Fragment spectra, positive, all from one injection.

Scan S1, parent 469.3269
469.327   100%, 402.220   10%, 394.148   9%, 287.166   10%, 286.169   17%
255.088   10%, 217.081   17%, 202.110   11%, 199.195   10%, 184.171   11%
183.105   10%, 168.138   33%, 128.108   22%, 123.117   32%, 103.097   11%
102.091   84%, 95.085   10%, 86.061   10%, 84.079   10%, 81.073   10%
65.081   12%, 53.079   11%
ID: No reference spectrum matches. No confident formula. By mass alone: 123.117 C9H15+, 86.061 C4H8NO+. Eluted at 233 s.

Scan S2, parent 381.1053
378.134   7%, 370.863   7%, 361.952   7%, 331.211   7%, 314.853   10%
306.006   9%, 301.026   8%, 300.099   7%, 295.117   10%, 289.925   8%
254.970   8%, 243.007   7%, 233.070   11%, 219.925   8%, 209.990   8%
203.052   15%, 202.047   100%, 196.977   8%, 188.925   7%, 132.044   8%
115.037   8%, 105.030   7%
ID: Likely Hippuric acid, O=C(O)CNC(=O)c1ccccc1 (C9H9NO3, [2M+Na]+). Class: Benzene and substituted derivatives. This ion alone may not settle the call. Eluted at 115 s.
Peak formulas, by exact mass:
115.037 C3H8NaO3+
202.047 C9H9NNaO3+

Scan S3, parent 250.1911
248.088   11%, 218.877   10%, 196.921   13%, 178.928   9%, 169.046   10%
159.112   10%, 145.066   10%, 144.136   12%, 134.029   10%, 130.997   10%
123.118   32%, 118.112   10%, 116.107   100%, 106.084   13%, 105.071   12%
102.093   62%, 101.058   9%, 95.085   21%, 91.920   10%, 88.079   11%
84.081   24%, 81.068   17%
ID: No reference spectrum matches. Candidate ion formulas, none certain: C14H24N3O+ (score 0.17, explains 44%). By mass alone: 123.118 C9H15+, 84.081 C5H10N+. Possible markers: 84.081 (lysine or pipecolate immonium). Eluted at 160 s.

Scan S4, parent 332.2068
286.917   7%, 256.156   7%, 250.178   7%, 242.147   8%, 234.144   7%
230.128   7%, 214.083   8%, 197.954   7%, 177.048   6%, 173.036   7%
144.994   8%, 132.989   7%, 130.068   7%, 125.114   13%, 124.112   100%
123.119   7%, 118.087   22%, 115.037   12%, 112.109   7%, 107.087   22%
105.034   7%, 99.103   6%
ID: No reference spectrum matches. No confident formula. By mass alone: 118.087 C5H12NO2+, 107.087 C8H11+. Eluted at 245 s.

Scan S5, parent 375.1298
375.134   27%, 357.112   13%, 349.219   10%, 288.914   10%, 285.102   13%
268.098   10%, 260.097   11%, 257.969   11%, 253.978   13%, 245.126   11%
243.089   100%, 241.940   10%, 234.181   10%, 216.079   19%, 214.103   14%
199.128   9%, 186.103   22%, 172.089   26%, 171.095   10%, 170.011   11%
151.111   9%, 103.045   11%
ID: C17H19N4O6+; most likely C17H18N4O6 as [M+H]+. No structure assigned. Class: Pteridines and derivatives. A better scan would help confirm this. Eluted at 185 s.
Structure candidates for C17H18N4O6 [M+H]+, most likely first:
Cc1cc2nc3c(=O)[nH]c(=O)nc-3n(CC(O)C(O)C(=O)CO)c2cc1C: 0.24
Cc1cc2nc3c(=O)[nH]c(=O)nc-3n(CC3OC(O)C(O)C3O)c2cc1C: 0.06
other: 0.70
Peak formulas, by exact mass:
186.103 C11H12N3+
243.089 C12H11N4O2+
268.098 C16H14NO3+
375.134 C17H19N4O6+ precursor

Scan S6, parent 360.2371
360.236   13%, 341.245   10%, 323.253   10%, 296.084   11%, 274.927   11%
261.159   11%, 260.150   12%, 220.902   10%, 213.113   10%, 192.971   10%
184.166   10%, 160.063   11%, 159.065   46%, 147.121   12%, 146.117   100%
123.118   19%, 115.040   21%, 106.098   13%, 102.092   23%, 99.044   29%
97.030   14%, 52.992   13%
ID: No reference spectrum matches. Candidate ion formulas, none certain: C18H34NO6+ (score 0.39, explains 60%). By mass alone: 123.118 C9H15+, 106.098 C3H12N3O+. Eluted at 173 s.

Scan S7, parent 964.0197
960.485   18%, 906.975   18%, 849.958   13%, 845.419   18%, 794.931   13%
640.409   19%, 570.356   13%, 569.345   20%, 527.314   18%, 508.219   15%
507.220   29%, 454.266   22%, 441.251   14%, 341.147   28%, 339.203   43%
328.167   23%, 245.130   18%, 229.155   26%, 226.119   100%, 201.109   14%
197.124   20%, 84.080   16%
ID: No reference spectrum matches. No confident formula. By mass alone: 84.080 C5H10N+. Possible markers: 84.080 (lysine or pipecolate immonium). Eluted at 264 s.

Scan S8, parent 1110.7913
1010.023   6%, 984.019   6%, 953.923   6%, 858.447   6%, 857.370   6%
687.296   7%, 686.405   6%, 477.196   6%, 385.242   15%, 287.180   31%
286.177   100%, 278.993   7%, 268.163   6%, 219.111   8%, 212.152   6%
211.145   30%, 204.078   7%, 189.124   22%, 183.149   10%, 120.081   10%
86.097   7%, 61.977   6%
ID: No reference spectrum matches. No confident formula. By mass alone: 120.081 C8H10N+, 86.097 C5H12N+. Eluted at 218 s.

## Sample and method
Organism or sample type: Homo sapiens
Acquired on: maXis
Material: breast milk
Method: RPLC positive mode, maXis impact HD
Study: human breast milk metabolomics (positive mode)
